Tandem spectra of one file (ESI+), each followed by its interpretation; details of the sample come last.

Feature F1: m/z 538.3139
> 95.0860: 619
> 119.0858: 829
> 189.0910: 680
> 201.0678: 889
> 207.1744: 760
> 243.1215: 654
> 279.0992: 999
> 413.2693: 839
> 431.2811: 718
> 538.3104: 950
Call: Low-mass fragments fit 119.0858 C9H11+, 95.0860 C7H11+. Formula candidates: C25H49NO9P+ (score 0.43, explains 95%). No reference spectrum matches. Elutes at 446 s.

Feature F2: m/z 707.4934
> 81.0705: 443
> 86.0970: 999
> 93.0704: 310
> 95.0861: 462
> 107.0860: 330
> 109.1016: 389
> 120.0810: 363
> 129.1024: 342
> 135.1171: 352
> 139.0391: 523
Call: Low-mass fragments fit 139.0391 C7H7O3+, 135.1171 C10H15+, 129.1024 C6H13N2O+, 109.1016 C8H13+, 107.0860 C8H11+, 95.0861 C7H11+, 93.0704 C7H9+, 86.0970 C5H12N+, 81.0705 C6H9+. Possible markers: 86.0970 (leucine or isoleucine immonium). No formula scored well. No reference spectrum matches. Elutes at 433 s.

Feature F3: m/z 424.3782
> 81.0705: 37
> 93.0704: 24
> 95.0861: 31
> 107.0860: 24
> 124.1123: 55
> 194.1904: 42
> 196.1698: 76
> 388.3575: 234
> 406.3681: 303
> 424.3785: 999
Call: Probably Cer 26:2;O2, C26H49NO3, as [M+H]+. Elutes at 472 s.
Fragment ions: 424.3785 precursor; 406.3681 C26H48NO2+ (loss of H2O); 388.3575 C26H46NO+ (loss of 2 H2O); 196.1698 C12H22NO+; 194.1904 C13H24N+; 124.1123 C8H14N+; 107.0860 C8H11+; 95.0861 C7H11+; 93.0704 C7H9+; 81.0705 C6H9+

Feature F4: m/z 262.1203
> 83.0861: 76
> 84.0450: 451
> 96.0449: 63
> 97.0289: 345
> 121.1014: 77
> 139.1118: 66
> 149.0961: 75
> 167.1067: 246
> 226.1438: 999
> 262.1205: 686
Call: Losses from the precursor: HCl to 226.1438. Low-mass fragments fit 149.0961 C10H13O+, 139.1118 C9H15O+, 121.1014 C9H13+, 97.0289 C5H5O2+, 96.0449 C5H6NO+, 84.0450 C4H6NO+, 83.0861 C6H11+. Possible markers: 84.0450 (glutamate or glutamine fragment). No formula scored well. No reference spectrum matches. Elutes at 443 s.

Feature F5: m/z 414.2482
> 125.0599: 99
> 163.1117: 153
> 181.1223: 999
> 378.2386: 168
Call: C21H36NO7+; most likely C21H32O7 as [M+NH4]+. No structure assigned. Elutes at 445 s.
Fragment ions: 181.1223 C11H17O2+; 163.1117 C11H15O+; 125.0599 C7H9O2+

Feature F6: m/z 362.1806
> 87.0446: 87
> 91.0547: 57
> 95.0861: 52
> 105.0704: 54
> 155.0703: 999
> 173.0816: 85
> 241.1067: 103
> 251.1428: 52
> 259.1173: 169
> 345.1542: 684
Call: [M+NH4]+ of C16H24O8; best candidate, uncertain: CC1CC(=O)OC(C)CC(=O)OC(C)CC(=O)OC(C)CC(=O)O1. Elutes at 479 s.
Fragment ions: 345.1542 C16H25O8+ (loss of NH3); 259.1173 C12H19O6+; 241.1067 C12H17O5+; 173.0816 C8H13O4+; 155.0703 C8H11O3+; 105.0704 C8H9+; 95.0861 C7H11+; 91.0547 C7H7+; 87.0446 C4H7O2+
Ranked candidates for C16H24O8 [M+NH4]+: CC1CC(=O)OC(C)CC(=O)OC(C)CC(=O)OC(C)CC(=O)O1, p=51%; other, p=49%

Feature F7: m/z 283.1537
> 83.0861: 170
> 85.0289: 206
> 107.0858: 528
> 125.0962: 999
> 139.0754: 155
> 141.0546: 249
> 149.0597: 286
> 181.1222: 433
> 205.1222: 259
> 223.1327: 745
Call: C15H23O5+; most likely C15H22O5 as [M+H]+. No structure assigned. Elutes at 473 s.
Fragment ions: 223.1327 C13H19O3+ (loss of C2H4O2); 205.1222 C13H17O2+ (loss of C2H6O3); 181.1222 C11H17O2+; 149.0597 C9H9O2+; 141.0546 C7H9O3+; 139.0754 C8H11O2+; 125.0962 C8H13O+; 107.0858 C8H11+; 85.0289 C4H5O2+; 83.0861 C6H11+

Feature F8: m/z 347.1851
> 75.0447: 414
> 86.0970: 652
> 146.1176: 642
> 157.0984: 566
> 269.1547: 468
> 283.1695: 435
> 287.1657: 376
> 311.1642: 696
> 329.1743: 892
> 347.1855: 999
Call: Losses from the precursor: H2O to 329.1743, 2 H2O to 311.1642, CH2O2 + H2O to 283.1695. Low-mass fragments fit 146.1176 C7H16NO2+, 86.0970 C5H12N+, 75.0447 C3H7O2+. Possible markers: 86.0970 (leucine or isoleucine immonium). No formula scored well. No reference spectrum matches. Elutes at 439 s.

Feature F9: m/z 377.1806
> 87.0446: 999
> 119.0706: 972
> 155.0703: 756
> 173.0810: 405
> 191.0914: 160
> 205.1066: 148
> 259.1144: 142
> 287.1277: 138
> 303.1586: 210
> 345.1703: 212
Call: C17H29O9+; most likely C17H28O9 as [M+H]+. No structure assigned. Elutes at 456 s.
Fragment ions: 287.1277 C17H19O4+ (loss of H10O5); 205.1066 C9H17O5+; 191.0914 C8H15O5+; 173.0810 C8H13O4+; 155.0703 C8H11O3+; 119.0706 C5H11O3+; 87.0446 C4H7O2+
Ranked candidates for C17H28O9 [M+H]+: COC(=O)CC(C)OC(=O)CC(C)OC(=O)CC(C)OC(=O)CC(C)O (in silico), p=6%; COC(C)CC(=O)OC(C)CC(=O)OC(C)CC(=O)OC(C)CC(=O)O (in silico), p=4%; other, p=90%

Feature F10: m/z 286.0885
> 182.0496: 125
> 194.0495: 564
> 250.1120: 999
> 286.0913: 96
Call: C11H17ClN5S+; most likely C11H16ClN5S as [M+H]+. No structure assigned. Elutes at 454 s.
Fragment ions: 286.0913 precursor; 250.1120 C11H16N5S+ (loss of HCl); 194.0495 C7H8N5S+ (loss of C4H9Cl); 182.0496 C6H8N5S+

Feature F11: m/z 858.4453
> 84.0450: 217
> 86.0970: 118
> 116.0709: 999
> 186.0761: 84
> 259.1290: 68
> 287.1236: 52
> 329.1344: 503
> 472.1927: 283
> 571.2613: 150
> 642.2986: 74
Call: Low-mass fragments fit 116.0709 C5H10NO2+, 86.0970 C5H12N+, 84.0450 C4H6NO+. Possible markers: 84.0450 (glutamate or glutamine fragment). No formula scored well. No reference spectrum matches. Elutes at 436 s.

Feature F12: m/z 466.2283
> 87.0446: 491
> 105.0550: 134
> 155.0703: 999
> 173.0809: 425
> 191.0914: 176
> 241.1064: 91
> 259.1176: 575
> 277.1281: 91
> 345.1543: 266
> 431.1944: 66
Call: Likely CC(O)CC(=O)OC(C)CC(=O)OC(C)CC(=O)OC(C)CC(=O)OC(C)CC(=O)O (C20H32O11, [M+NH4]+). Class: Carboxylic acids and derivatives. Elutes at 434 s.
Fragment ions: 345.1543 C16H25O8+; 277.1281 C12H21O7+; 259.1176 C12H19O6+; 241.1064 C12H17O5+; 191.0914 C8H15O5+; 173.0809 C8H13O4+; 155.0703 C8H11O3+; 105.0550 C4H9O3+; 87.0446 C4H7O2+
Ranked candidates for C20H32O11 [M+NH4]+: CC(O)CC(=O)OC(C)CC(=O)OC(C)CC(=O)OC(C)CC(=O)OC(C)CC(=O)O, p=73%; other, p=27%

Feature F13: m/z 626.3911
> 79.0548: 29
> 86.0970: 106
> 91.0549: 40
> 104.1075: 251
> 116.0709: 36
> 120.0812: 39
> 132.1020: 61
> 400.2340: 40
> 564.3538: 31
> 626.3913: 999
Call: Low-mass fragments fit 132.1020 C6H14NO2+, 116.0709 C5H10NO2+, 104.1075 C5H14NO+, 91.0549 C7H7+, 86.0970 C5H12N+, 79.0548 C6H7+. Possible markers: 104.1075 (choline), 91.0549 (benzyl or tropylium). Formula candidates: C33H56NO10+ (score 0.29, explains 93%). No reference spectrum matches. Elutes at 441 s.

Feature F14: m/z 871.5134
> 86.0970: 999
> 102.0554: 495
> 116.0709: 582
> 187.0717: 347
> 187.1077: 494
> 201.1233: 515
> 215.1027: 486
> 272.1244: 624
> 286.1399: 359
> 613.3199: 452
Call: Low-mass fragments fit 116.0709 C5H10NO2+, 102.0554 C4H8NO2+, 86.0970 C5H12N+. Possible markers: 86.0970 (leucine or isoleucine immonium). No formula scored well. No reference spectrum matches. Elutes at 429 s.

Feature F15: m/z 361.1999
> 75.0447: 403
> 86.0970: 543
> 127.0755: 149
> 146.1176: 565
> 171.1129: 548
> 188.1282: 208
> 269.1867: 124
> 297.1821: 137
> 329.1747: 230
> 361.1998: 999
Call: Losses from the precursor: CH4O to 329.1747. Low-mass fragments fit 171.1129 C8H15N2O2+, 146.1176 C7H16NO2+, 127.0755 C7H11O2+, 86.0970 C5H12N+, 75.0447 C3H7O2+. Possible markers: 86.0970 (leucine or isoleucine immonium). Formula candidates: C16H30ClN4O3+ (score 0.08, explains 100%). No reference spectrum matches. Elutes at 483 s.

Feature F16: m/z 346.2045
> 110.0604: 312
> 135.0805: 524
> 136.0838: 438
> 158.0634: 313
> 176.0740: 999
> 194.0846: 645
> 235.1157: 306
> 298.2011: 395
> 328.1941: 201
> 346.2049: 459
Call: Tentative composition C17H32NO4S+. A better scan would help confirm this. Elutes at 481 s.
Fragment ions: 346.2049 precursor; 328.1941 C17H30NO3S+ (loss of H2O); 298.2011 C16H28NO4+ (loss of CH4S); 235.1157 C14H19OS+; 194.0846 C7H16NO3S+; 176.0740 C7H14NO2S+; 158.0634 C7H12NOS+; 135.0805 C9H11O+; 110.0604 C6H8NO+

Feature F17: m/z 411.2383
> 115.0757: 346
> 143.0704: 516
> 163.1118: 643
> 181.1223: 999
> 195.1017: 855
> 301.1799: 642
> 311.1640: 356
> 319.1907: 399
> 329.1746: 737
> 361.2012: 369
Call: Low-mass fragments fit 163.1118 C11H15O+, 143.0704 C7H11O3+, 115.0757 C6H11O2+. No formula scored well. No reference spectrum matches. Elutes at 421 s.

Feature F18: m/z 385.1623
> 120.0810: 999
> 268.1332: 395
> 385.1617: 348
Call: No formula scored well. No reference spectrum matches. Elutes at 462 s.

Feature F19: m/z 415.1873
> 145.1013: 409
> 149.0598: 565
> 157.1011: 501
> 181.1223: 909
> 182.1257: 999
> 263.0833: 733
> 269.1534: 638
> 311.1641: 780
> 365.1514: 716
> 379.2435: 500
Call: Reads as calcium adduct ion (CaC18H33NO7+). Elutes at 435 s.

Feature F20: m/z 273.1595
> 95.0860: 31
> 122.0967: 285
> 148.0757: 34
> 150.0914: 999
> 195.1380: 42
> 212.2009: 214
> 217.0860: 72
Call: C16H21N2O2+; most likely C16H20N2O2 as [M+H]+. No structure assigned. Elutes at 439 s.
Fragment ions: 195.1380 C12H19O2+ (loss of C4H2N2); 150.0914 C9H12NO+; 122.0967 C8H12N+

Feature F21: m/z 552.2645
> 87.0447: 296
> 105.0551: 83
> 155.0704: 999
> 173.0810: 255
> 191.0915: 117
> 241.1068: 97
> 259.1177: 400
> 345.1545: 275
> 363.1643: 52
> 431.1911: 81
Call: Likely CC(O)CC(=O)OC(C)CC(=O)OC(C)CC(=O)OC(C)CC(=O)OC(C)CC(=O)OC(C)CC(=O)O (C24H38O13, [M+NH4]+). Class: Carboxylic acids and derivatives. Elutes at 486 s.
Fragment ions: 431.1911 C20H31O10+; 363.1643 C16H27O9+; 345.1545 C16H25O8+; 259.1177 C12H19O6+; 241.1068 C12H17O5+; 191.0915 C8H15O5+; 173.0810 C8H13O4+; 155.0704 C8H11O3+; 105.0551 C4H9O3+; 87.0447 C4H7O2+
Ranked candidates for C24H38O13 [M+NH4]+: CC(O)CC(=O)OC(C)CC(=O)OC(C)CC(=O)OC(C)CC(=O)OC(C)CC(=O)OC(C)CC(=O)O, p=76%; other, p=24%

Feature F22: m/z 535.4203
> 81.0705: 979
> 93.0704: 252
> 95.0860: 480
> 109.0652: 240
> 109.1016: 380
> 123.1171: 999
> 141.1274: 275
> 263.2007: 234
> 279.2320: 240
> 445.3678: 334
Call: Low-mass fragments fit 141.1274 C9H17O+, 123.1171 C9H15+, 109.1016 C8H13+, 109.0652 C7H9O+, 95.0860 C7H11+, 93.0704 C7H9+, 81.0705 C6H9+. No formula scored well. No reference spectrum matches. Elutes at 479 s.

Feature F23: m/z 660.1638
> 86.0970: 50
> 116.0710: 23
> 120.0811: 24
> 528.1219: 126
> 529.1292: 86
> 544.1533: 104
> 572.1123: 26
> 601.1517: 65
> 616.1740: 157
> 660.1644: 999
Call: Losses from the precursor: CO2 to 616.1740, C5H8O4 to 528.1219. Low-mass fragments fit 116.0710 C5H10NO2+, 86.0970 C5H12N+. Possible markers: 86.0970 (leucine or isoleucine immonium). No formula scored well. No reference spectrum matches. Elutes at 459 s.

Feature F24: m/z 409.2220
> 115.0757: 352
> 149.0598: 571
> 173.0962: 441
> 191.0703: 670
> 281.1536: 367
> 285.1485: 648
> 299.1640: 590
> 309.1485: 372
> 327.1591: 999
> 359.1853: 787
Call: C22H33O7+; most likely C22H32O7 as [M+H]+. No structure assigned. Elutes at 480 s.
Fragment ions: 359.1853 C21H27O5+ (loss of CH6O2); 327.1591 C20H23O4+ (loss of C2H10O3); 309.1485 C20H21O3+; 299.1640 C19H23O3+; 281.1536 C19H21O2+; 191.0703 C11H11O3+; 173.0962 C12H13O+; 149.0598 C9H9O2+; 115.0757 C6H11O2+

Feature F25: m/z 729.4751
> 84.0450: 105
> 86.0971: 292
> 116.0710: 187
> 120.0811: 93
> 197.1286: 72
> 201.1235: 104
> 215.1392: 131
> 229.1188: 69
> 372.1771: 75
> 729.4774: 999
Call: Low-mass fragments fit 116.0710 C5H10NO2+, 86.0971 C5H12N+, 84.0450 C4H6NO+. Possible markers: 86.0971 (leucine or isoleucine immonium), 84.0450 (glutamate or glutamine fragment). No formula scored well. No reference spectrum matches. Elutes at 428 s.

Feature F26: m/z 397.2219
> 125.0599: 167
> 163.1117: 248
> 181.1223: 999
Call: Tentative composition C21H33O7+. Elutes at 444 s.
Fragment ions: 181.1223 C11H17O2+; 163.1117 C11H15O+; 125.0599 C7H9O2+

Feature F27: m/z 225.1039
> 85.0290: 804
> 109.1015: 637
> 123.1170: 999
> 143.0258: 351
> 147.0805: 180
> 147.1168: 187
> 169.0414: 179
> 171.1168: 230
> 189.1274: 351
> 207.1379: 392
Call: Tentative composition C13H18ClO+. This spectrum alone may not be enough to confirm it. Elutes at 449 s.
Fragment ions: 189.1274 C13H17O+ (loss of HCl); 171.1168 C13H15+ (loss of H3ClO); 169.0414 C9H10ClO+ (loss of C4H8); 147.1168 C11H15+ (loss of C2H3ClO); 147.0805 C10H11O+ (loss of C3H7Cl); 143.0258 C7H8ClO+ (loss of C6H10); 123.1170 C9H15+; 109.1015 C8H13+

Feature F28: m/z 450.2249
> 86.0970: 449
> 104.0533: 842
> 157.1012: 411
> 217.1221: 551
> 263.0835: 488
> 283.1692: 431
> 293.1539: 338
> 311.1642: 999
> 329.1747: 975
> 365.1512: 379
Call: Reads as calcium adduct ion (CaC18H38N2O8+). Elutes at 441 s.

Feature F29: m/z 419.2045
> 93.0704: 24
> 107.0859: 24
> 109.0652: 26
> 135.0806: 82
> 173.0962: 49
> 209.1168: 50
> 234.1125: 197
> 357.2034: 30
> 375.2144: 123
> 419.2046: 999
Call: Losses from the precursor: CO2 to 375.2144. Low-mass fragments fit 135.0806 C9H11O+, 109.0652 C7H9O+, 107.0859 C8H11+, 93.0704 C7H9+. No formula scored well. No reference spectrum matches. Elutes at 445 s.

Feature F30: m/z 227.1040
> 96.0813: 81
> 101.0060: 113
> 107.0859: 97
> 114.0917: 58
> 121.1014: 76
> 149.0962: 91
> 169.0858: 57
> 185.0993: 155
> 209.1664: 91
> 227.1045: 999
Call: The ion is C13H16NaO2+. Another ion of the same compound would help confirm this. Elutes at 465 s.
Fragment ions: 227.1045 precursor; 149.0962 C10H13O+ (loss of C3H3NaO); 121.1014 C9H13+; 107.0859 C8H11+

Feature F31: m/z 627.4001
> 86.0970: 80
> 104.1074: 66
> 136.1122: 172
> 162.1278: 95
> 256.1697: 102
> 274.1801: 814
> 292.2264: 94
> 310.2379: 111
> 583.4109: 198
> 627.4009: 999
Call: C36H55N2O7+; most likely C36H54N2O7 as [M+H]+. No structure assigned. Elutes at 467 s.
Fragment ions: 627.4009 precursor; 583.4109 C35H55N2O5+ (loss of CO2); 310.2379 C18H32NO3+; 292.2264 C18H30NO2+; 274.1801 C17H24NO2+; 256.1697 C17H22NO+; 162.1278 C11H16N+; 136.1122 C9H14N+; 104.1074 C5H14NO+; 86.0970 C5H12N+

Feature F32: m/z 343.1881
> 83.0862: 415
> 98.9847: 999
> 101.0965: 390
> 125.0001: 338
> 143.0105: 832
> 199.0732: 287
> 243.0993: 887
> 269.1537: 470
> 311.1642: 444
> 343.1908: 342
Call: [M+H]+ of C14H31O7P; best candidate, uncertain: bis(2-butoxyethyl) 2-hydroxyethyl phosphate, CCCCOCCOP(=O)(OCCO)OCCOCCCC. Class: Organic phosphoric acids and derivatives. Elutes at 485 s.
Fragment ions: 343.1908 precursor; 243.0993 C8H20O6P+; 199.0732 C6H16O5P+; 143.0105 C2H8O5P+; 125.0001 C2H6O4P+; 101.0965 C6H13O+; 98.9847 H4O4P+; 83.0862 C6H11+
Ranked candidates for C14H31O7P [M+H]+: bis(2-butoxyethyl) 2-hydroxyethyl phosphate, CCCCOCCOP(=O)(OCCO)OCCOCCCC, p=56%; CCCCOCCOCCOP(=O)(O)OCCOCCCC (in silico), p=5%; other, p=39%

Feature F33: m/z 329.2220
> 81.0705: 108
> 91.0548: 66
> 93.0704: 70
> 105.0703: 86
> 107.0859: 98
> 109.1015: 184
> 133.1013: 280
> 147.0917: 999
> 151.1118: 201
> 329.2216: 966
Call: Formula candidates: C20H29N2O2+ (score 0.71, explains 94%). Top candidate: [M+H]+ of C20H28N2O2. Assuming C20H29N2O2+: main product ions: 151.1118 C10H15O+, 147.0917 C9H11N2+, 133.1013 C10H13+, 109.1015 C8H13+, 107.0859 C8H11+, 105.0703 C8H9+, 93.0704 C7H9+, 91.0548 C7H7+, 81.0705 C6H9+. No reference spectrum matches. Elutes at 470 s.

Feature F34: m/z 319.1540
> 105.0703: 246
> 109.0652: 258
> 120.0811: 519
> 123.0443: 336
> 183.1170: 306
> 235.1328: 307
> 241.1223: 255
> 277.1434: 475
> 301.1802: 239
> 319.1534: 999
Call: Losses from the precursor: C2H2O to 277.1434. Low-mass fragments fit 123.0443 C7H7O2+, 109.0652 C7H9O+, 105.0703 C8H9+. No formula scored well. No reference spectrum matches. Elutes at 450 s.

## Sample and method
Species named by the depositors: Lingulodinium
MS platform: Q Exactive
Study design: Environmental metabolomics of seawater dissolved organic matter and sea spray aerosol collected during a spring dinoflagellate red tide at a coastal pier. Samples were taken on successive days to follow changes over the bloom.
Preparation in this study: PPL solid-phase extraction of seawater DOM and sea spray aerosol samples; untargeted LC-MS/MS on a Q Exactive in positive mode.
Method: positive mode
Setting: coastal pier, red tide bloom
Material: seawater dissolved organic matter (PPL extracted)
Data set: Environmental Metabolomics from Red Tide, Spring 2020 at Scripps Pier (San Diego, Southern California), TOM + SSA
